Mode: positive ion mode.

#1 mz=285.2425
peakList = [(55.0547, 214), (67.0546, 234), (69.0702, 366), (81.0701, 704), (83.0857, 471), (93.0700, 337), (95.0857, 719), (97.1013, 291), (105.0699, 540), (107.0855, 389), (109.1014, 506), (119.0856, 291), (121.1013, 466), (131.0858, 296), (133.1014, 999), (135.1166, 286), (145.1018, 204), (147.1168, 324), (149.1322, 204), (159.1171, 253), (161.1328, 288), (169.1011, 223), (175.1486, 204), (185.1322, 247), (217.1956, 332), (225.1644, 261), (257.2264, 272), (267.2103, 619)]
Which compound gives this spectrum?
The ion is C17H33O3+. A better scan would help confirm this. Elutes at 323 s.
Peak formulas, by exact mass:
m/z 217.1956 C16H25+ (CH8O3 lost)
m/z 149.1322 C11H17+ (C6H16O3 lost)
m/z 147.1168 C11H15+ (C6H18O3 lost)
m/z 145.1018 C11H13+ (C6H20O3 lost)
m/z 135.1166 C10H15+ (C7H18O3 lost)
m/z 133.1014 C10H13+ (C7H20O3 lost)
m/z 131.0858 C10H11+ (C7H22O3 lost)
m/z 121.1013 C9H13+ (C8H20O3 lost)
m/z 119.0856 C9H11+ (C8H22O3 lost)
m/z 109.1014 C8H13+ (C9H20O3 lost)
m/z 107.0855 C8H11+ (C9H22O3 lost)
m/z 105.0699 C8H9+ (C9H24O3 lost)
m/z 97.1013 C7H13+ (C10H20O3 lost)
m/z 95.0857 C7H11+ (C10H22O3 lost)
m/z 93.0700 C7H9+ (C10H24O3 lost)
m/z 83.0857 C6H11+
m/z 81.0701 C6H9+
m/z 69.0702 C5H9+
m/z 67.0546 C5H7+
m/z 55.0547 C4H7+

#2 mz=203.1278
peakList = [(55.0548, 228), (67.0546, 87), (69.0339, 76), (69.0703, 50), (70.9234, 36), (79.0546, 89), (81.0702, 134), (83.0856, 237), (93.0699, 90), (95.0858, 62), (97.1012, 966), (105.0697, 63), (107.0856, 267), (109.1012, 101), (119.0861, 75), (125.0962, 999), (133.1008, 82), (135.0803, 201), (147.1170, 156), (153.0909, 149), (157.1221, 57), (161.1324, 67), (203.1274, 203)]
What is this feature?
[M+H]+ of C10H18O4; a weak lead is COC(=O)CCCCCCCC(=O)O or something close to it. Elutes at 312 s.
Peak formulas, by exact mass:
m/z 203.1274 C10H19O4+ precursor
m/z 157.1221 C9H17O2+ (CH2O2 lost)
m/z 153.0909 C9H13O2+ (CH6O2 lost)
m/z 135.0803 C9H11O+ (CH8O3 lost)
m/z 125.0962 C8H13O+ (C2H6O3 lost)
m/z 119.0861 C9H11+ (CH8O4 lost)
m/z 109.1012 C8H13+ (C2H6O4 lost)
m/z 107.0856 C8H11+ (C2H8O4 lost)
m/z 105.0697 C8H9+ (C2H10O4 lost)
m/z 97.1012 C7H13+ (C3H6O4 lost)
m/z 95.0858 C7H11+ (C3H8O4 lost)
m/z 93.0699 C7H9+ (C3H10O4 lost)
m/z 83.0856 C6H11+ (C4H8O4 lost)
m/z 81.0702 C6H9+ (C4H10O4 lost)
m/z 79.0546 C6H7+ (C4H12O4 lost)
m/z 69.0703 C5H9+ (C5H10O4 lost)
m/z 69.0339 C4H5O+ (C6H14O3 lost)
m/z 67.0546 C5H7+ (C5H12O4 lost)
m/z 55.0548 C4H7+ (C6H12O4 lost)
Ranked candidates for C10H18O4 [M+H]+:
38% COC(=O)CCCCCCCC(=O)O
9% Sebacic acid, O=C(O)CCCCCCCCC(=O)O
53% other

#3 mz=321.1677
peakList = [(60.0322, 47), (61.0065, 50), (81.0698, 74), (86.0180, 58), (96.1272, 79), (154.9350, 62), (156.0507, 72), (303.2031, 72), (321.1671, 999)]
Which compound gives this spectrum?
Ion formula probably C16H26NaO5+. A better scan would help confirm this. Elutes at 303 s.

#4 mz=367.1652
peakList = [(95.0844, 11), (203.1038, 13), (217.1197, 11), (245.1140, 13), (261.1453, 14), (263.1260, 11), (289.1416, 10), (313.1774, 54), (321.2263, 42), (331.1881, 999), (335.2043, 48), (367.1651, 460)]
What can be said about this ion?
Ion formula probably C18H29ClNaO4+. Elutes at 318 s.
Peak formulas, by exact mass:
m/z 367.1651 C18H29ClNaO4+ precursor
m/z 331.1881 C18H28NaO4+ (HCl lost)

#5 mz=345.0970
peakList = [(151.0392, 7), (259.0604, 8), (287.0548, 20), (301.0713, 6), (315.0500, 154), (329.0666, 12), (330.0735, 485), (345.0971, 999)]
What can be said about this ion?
[M+H]+ of C18H16O7; best candidate, uncertain: Pachypodol, COc1cc(O)c2c(=O)c(OC)c(-c3ccc(O)c(OC)c3)oc2c1. Elutes at 322 s.
Peak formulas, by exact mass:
m/z 345.0971 C18H17O7+ precursor
m/z 330.0735 C17H14O7+•
m/z 315.0500 C16H11O7+ (C2H6 lost)
m/z 287.0548 C15H11O6+ (C3H6O lost)
Ranked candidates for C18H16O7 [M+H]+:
51% Pachypodol, COc1cc(O)c2c(=O)c(OC)c(-c3ccc(O)c(OC)c3)oc2c1
11% Ayanin, COc1cc(O)c2c(=O)c(OC)c(-c3ccc(OC)c(O)c3)oc2c1
38% other

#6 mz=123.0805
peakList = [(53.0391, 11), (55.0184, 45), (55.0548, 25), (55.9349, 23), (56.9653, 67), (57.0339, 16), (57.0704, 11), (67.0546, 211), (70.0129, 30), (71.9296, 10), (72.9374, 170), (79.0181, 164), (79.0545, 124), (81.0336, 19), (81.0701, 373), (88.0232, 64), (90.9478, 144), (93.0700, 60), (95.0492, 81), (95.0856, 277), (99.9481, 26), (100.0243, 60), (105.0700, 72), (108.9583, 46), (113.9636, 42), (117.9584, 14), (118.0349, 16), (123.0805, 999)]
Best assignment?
Ion C8H11O+, likely [M+H]+ of C8H10O; structure open. Elutes at 291 s.
Peak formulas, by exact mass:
m/z 123.0805 C8H11O+ precursor
m/z 105.0700 C8H9+ (H2O lost)
m/z 95.0856 C7H11+ (CO lost)
m/z 95.0492 C6H7O+ (C2H4 lost)
m/z 93.0700 C7H9+ (CH2O lost)
m/z 81.0701 C6H9+ (C2H2O lost)
m/z 81.0336 C5H5O+ (C3H6 lost)
m/z 79.0545 C6H7+ (C2H4O lost)
m/z 79.0181 C5H3O+ (C3H8 lost)
m/z 67.0546 C5H7+ (C3H4O lost)
m/z 57.0339 C3H5O+ (C5H6 lost)
m/z 55.0548 C4H7+ (C4H4O lost)
m/z 55.0184 C3H3O+ (C5H8 lost)

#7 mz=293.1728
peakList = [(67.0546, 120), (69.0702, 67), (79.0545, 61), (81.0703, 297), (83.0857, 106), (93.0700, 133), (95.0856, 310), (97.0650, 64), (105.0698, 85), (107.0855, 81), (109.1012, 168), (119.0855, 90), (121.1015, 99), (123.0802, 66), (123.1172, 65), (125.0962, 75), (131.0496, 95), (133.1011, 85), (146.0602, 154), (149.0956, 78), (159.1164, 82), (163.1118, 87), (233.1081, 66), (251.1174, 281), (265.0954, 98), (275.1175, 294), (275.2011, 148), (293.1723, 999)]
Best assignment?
Ion formula probably C15H26NaO4+. Another ion of the same compound would help confirm this. Elutes at 271 s.
Peak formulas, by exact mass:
m/z 293.1723 C15H26NaO4+ precursor
m/z 163.1118 C11H15O+ (C4H11NaO3 lost)
m/z 159.1164 C12H15+ (C3H11NaO4 lost)
m/z 149.0956 C10H13O+ (C5H13NaO3 lost)
m/z 133.1011 C10H13+ (C5H13NaO4 lost)
m/z 131.0496 C9H7O+ (C6H19NaO3 lost)
m/z 125.0962 C8H13O+ (C7H13NaO3 lost)
m/z 123.1172 C9H15+ (C6H11NaO4 lost)
m/z 123.0802 C8H11O+ (C7H15NaO3 lost)
m/z 121.1015 C9H13+ (C6H13NaO4 lost)
m/z 119.0855 C9H11+ (C6H15NaO4 lost)
m/z 109.1012 C8H13+ (C7H13NaO4 lost)
m/z 107.0855 C8H11+ (C7H15NaO4 lost)
m/z 105.0698 C8H9+ (C7H17NaO4 lost)
m/z 97.0650 C6H9O+ (C9H17NaO3 lost)
m/z 95.0856 C7H11+ (C8H15NaO4 lost)
m/z 93.0700 C7H9+
m/z 83.0857 C6H11+
m/z 81.0703 C6H9+
m/z 79.0545 C6H7+
m/z 69.0702 C5H9+
m/z 67.0546 C5H7+

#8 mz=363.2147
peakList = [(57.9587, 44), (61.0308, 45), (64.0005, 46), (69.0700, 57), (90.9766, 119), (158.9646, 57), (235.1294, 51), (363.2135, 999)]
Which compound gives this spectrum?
Ion formula probably C19H32NaO5+. A better scan would help confirm this. Elutes at 333 s.

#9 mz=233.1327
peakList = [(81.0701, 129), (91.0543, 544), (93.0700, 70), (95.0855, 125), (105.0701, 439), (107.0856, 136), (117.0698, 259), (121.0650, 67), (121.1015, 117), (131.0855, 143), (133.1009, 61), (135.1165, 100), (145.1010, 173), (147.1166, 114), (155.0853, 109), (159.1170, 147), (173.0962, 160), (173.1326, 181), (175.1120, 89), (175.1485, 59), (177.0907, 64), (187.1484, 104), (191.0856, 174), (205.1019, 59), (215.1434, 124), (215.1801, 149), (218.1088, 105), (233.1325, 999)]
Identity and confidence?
Ion formula probably C18H17+. Elutes at 267 s.
Peak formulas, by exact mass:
m/z 233.1325 C18H17+ precursor
m/z 218.1088 C17H14+•
m/z 205.1019 C16H13+ (C2H4 lost)
m/z 191.0856 C15H11+ (C3H6 lost)
m/z 155.0853 C12H11+ (C6H6 lost)
m/z 145.1010 C11H13+ (C7H4 lost)
m/z 133.1009 C10H13+ (C8H4 lost)
m/z 131.0855 C10H11+ (C8H6 lost)
m/z 117.0698 C9H9+ (C9H8 lost)
m/z 107.0856 C8H11+ (C10H6 lost)
m/z 105.0701 C8H9+ (C10H8 lost)
m/z 95.0855 C7H11+ (C11H6 lost)
m/z 93.0700 C7H9+ (C11H8 lost)
m/z 91.0543 C7H7+ (C11H10 lost)
m/z 81.0701 C6H9+ (C12H8 lost)

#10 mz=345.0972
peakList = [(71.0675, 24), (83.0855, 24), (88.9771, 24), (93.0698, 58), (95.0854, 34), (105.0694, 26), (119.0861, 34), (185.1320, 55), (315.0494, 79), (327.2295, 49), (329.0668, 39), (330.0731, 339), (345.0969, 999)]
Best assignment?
Likely Pachypodol, COc1cc(O)c2c(=O)c(OC)c(-c3ccc(O)c(OC)c3)oc2c1 or a close isomer (C18H16O7, [M+H]+). Elutes at 298 s.
Peak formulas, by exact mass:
m/z 345.0969 C18H17O7+ precursor
m/z 330.0731 C17H14O7+•
m/z 315.0494 C16H11O7+ (C2H6 lost)
m/z 119.0861 C9H11+
m/z 105.0694 C8H9+
m/z 95.0854 C7H11+
m/z 93.0698 C7H9+
m/z 83.0855 C6H11+
Ranked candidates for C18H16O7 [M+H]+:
47% Pachypodol, COc1cc(O)c2c(=O)c(OC)c(-c3ccc(O)c(OC)c3)oc2c1
11% Ayanin, COc1cc(O)c2c(=O)c(OC)c(-c3ccc(OC)c(O)c3)oc2c1
42% other

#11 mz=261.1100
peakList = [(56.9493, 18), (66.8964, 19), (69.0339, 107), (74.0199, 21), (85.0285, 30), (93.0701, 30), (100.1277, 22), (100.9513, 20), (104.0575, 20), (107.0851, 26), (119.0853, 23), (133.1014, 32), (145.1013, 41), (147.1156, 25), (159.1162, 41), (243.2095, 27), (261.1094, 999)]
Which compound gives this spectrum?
Ion C13H18NaO4+, likely [M+Na]+ of C13H18O4; structure open. A better scan would help confirm this. Elutes at 303 s.
Peak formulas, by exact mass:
m/z 261.1094 C13H18NaO4+ precursor
m/z 159.1162 C12H15+ (CH3NaO4 lost)
m/z 145.1013 C11H13+ (C2H5NaO4 lost)
m/z 133.1014 C10H13+ (C3H5NaO4 lost)
m/z 119.0853 C9H11+ (C4H7NaO4 lost)
m/z 107.0851 C8H11+ (C5H7NaO4 lost)
m/z 93.0701 C7H9+ (C6H9NaO4 lost)
m/z 85.0285 C4H5O2+ (C9H13NaO2 lost)
m/z 69.0339 C4H5O+ (C9H13NaO3 lost)

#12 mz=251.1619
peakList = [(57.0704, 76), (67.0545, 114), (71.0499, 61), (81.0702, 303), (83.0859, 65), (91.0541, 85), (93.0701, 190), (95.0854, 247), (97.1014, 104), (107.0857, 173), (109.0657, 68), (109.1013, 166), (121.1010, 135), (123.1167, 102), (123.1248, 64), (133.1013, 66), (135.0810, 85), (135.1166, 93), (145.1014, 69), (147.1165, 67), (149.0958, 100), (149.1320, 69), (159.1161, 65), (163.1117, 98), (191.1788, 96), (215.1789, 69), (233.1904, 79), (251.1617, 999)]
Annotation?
Small ions: 149.1320 C11H17+, 149.0958 C10H13O+, 147.1165 C11H15+, 123.1167 C9H15+, 109.1013 C8H13+, 97.1014 C7H13+, 95.0854 C7H11+, 83.0859 C6H11+, 81.0702 C6H9+, 67.0545 C5H7+, 57.0704 C4H9+. Elutes at 347 s.

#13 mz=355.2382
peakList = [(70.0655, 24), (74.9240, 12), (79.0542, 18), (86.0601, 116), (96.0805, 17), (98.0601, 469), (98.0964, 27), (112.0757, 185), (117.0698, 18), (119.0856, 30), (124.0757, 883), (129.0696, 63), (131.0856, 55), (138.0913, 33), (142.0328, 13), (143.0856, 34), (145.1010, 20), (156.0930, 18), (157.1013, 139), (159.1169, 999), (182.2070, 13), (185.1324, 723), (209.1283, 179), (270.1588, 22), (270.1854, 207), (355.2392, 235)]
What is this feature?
Ion formula probably C22H31N2O2+. Elutes at 294 s.
Peak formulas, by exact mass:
m/z 355.2392 C22H31N2O2+ precursor
m/z 270.1854 C18H24NO+ (C4H7NO lost)
m/z 209.1283 C11H17N2O2+ (C11H14 lost)
m/z 185.1324 C14H17+ (C8H14N2O2 lost)
m/z 159.1169 C12H15+ (C10H16N2O2 lost)
m/z 157.1013 C12H13+ (C10H18N2O2 lost)
m/z 131.0856 C10H11+
m/z 129.0696 C10H9+
m/z 124.0757 C7H10NO+
m/z 112.0757 C6H10NO+
m/z 98.0601 C5H8NO+
m/z 86.0601 C4H8NO+

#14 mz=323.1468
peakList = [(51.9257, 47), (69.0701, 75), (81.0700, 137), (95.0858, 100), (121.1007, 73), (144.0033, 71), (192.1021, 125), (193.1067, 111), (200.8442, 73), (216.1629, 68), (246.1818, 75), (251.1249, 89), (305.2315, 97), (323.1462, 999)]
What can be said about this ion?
Ion formula probably C15H24NaO6+. Elutes at 316 s.
Peak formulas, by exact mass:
m/z 323.1462 C15H24NaO6+ precursor
m/z 251.1249 C12H20NaO4+ (C3H4O2 lost)
m/z 193.1067 C8H17O5+ (C7H7NaO lost)
m/z 121.1007 C9H13+
m/z 95.0858 C7H11+
m/z 81.0700 C6H9+
m/z 69.0701 C5H9+

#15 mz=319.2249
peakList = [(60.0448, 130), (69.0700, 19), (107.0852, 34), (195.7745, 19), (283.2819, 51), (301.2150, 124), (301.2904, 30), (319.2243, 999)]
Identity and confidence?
The ion is C18H32NaO3+. A better scan would help confirm this. Elutes at 352 s.

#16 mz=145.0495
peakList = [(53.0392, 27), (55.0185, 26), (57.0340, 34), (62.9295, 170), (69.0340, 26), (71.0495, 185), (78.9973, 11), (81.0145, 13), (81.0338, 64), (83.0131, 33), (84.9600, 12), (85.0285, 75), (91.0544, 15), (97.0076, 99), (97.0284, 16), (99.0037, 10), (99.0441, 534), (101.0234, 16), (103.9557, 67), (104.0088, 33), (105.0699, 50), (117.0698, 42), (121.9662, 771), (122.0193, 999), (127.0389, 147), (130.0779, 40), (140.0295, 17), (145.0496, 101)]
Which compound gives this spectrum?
The ion is C6H9O4+. Much of the strong signal is not assigned to this ion. Elutes at 353 s.

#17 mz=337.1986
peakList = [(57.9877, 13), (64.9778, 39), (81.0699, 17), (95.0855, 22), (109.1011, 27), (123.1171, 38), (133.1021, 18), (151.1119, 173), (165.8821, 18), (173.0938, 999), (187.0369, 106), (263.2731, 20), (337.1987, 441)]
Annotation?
Ion formula probably C17H30NaO5+. Elutes at 325 s.
Peak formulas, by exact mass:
m/z 337.1987 C17H30NaO5+ precursor
m/z 173.0938 C10H14NaO+ (C7H16O4 lost)
m/z 151.1119 C10H15O+ (C7H15NaO4 lost)
Ranked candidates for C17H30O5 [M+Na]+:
14% CC(=O)OCC1OC2(CCC1C)CCC(C)C(C(C)CO)O2
8% CC(=O)OC1C(C(C)CO)CC(O)C2(C)CCC(O)C(C)C12
6% CC(=O)OCC(C)C1OC2(CCC(C)C(CO)O2)CCC1C
72% other

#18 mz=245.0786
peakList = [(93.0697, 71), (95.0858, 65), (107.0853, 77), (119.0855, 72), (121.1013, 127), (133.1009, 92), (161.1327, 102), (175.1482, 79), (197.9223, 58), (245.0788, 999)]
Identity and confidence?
Ion formula probably C12H14NaO4+. Elutes at 300 s.
Peak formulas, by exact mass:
m/z 245.0788 C12H14NaO4+ precursor
m/z 133.1009 C10H13+ (C2HNaO4 lost)
m/z 121.1013 C9H13+ (C3HNaO4 lost)
m/z 119.0855 C9H11+ (C3H3NaO4 lost)
m/z 107.0853 C8H11+ (C4H3NaO4 lost)
m/z 95.0858 C7H11+ (C5H3NaO4 lost)
m/z 93.0697 C7H9+ (C5H5NaO4 lost)

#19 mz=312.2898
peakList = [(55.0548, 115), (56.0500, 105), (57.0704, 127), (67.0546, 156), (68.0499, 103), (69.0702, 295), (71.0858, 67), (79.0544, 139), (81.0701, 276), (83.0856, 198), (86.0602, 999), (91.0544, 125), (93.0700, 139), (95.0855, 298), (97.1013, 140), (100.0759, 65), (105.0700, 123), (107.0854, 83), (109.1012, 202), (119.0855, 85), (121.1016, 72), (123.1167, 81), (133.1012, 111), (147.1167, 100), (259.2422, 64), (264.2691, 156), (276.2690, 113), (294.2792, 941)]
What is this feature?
A weak lead: SPB 19:2;O2, C19H37NO2, [M+H]+. Elutes at 354 s.
Peak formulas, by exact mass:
m/z 294.2792 C19H36NO+ (H2O lost)
m/z 276.2690 C19H34N+ (2 H2O lost)
m/z 264.2691 C18H34N+ (CH4O2 lost)
m/z 259.2422 C19H31+ (2 H2O + NH3 lost)
m/z 147.1167 C11H15+ (C8H23NO2 lost)
m/z 133.1012 C10H13+ (C9H25NO2 lost)
m/z 123.1167 C9H15+ (C10H23NO2 lost)
m/z 121.1016 C9H13+ (C10H25NO2 lost)
m/z 119.0855 C9H11+ (C10H27NO2 lost)
m/z 109.1012 C8H13+
m/z 107.0854 C8H11+
m/z 105.0700 C8H9+
m/z 100.0759 C5H10NO+
m/z 97.1013 C7H13+
m/z 95.0855 C7H11+
m/z 93.0700 C7H9+
m/z 91.0544 C7H7+
m/z 86.0602 C4H8NO+
m/z 83.0856 C6H11+
m/z 81.0701 C6H9+
m/z 79.0544 C6H7+
m/z 71.0858 C5H11+
m/z 69.0702 C5H9+
m/z 68.0499 C4H6N+
m/z 67.0546 C5H7+
m/z 57.0704 C4H9+
m/z 56.0500 C3H6N+
m/z 55.0548 C4H7+

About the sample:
Source given for the study: environmental samples
Mass spectrometer: Q Exactive
Method: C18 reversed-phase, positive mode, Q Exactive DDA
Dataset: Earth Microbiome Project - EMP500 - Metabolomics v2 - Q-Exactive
